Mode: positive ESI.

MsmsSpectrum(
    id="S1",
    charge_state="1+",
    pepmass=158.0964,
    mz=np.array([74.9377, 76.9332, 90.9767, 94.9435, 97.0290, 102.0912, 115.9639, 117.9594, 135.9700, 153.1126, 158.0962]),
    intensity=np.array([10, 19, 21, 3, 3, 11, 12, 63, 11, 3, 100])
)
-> Likely inorganic or metal-containing ion. (p = 0.80). It comes off at 478 s.

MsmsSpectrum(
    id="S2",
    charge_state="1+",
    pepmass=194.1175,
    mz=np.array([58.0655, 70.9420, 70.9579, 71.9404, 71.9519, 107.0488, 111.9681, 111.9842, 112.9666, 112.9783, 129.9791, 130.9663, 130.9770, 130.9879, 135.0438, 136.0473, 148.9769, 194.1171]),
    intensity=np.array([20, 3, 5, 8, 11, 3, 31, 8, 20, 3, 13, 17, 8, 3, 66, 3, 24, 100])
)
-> Precursor loses C3H9N to 135.0438. Ion C11H16NO2+, likely [M]+ of C11H16NO2; structure open. It comes off at 479 s.

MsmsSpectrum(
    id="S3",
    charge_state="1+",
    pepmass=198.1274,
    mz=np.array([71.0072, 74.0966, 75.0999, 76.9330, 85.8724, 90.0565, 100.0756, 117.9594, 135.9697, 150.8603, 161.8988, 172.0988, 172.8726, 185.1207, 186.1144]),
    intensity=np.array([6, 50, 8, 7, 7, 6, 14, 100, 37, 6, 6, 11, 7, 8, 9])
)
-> The ion is C14H16N+. This scan alone may not settle the call. Much of the strong signal is not assigned to this ion. It comes off at 480 s.

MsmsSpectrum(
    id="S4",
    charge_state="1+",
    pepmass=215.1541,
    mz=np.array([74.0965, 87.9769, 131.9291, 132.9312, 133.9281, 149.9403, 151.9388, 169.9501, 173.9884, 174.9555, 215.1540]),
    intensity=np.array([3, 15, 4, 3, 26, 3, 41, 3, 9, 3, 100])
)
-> Likely inorganic or metal-containing ion. (p = 0.80). It comes off at 482 s.

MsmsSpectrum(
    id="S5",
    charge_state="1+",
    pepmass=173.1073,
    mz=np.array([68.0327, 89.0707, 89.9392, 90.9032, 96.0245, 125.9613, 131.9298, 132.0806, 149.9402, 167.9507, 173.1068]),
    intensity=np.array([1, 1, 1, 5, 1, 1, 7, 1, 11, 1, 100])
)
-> Likely inorganic or metal-containing ion. (p = 0.80). It comes off at 483 s.

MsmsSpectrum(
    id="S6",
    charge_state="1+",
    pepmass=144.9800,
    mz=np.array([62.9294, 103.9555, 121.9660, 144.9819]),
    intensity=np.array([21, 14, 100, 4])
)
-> Likely inorganic or metal-containing ion. This scan alone may not settle the call. (p = 0.78). It comes off at 486 s.

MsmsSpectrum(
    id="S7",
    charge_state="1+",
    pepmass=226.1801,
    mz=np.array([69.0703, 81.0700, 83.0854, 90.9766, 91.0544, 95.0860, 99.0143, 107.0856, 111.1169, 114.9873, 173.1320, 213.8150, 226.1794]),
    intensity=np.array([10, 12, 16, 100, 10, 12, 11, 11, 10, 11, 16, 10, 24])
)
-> Tentative composition C13H24NO2+. It comes off at 489 s.

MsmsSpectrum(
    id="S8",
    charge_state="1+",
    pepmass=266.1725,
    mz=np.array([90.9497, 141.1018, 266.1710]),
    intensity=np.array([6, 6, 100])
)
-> Tentative composition C13H25NNaO3+. Another ion of the same compound would help confirm this. It comes off at 490 s.

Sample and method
Instrument: Q Exactive
Sample: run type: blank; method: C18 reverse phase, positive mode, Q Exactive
Data set: CMI - SEED - Cecum Metabolomics
Accession: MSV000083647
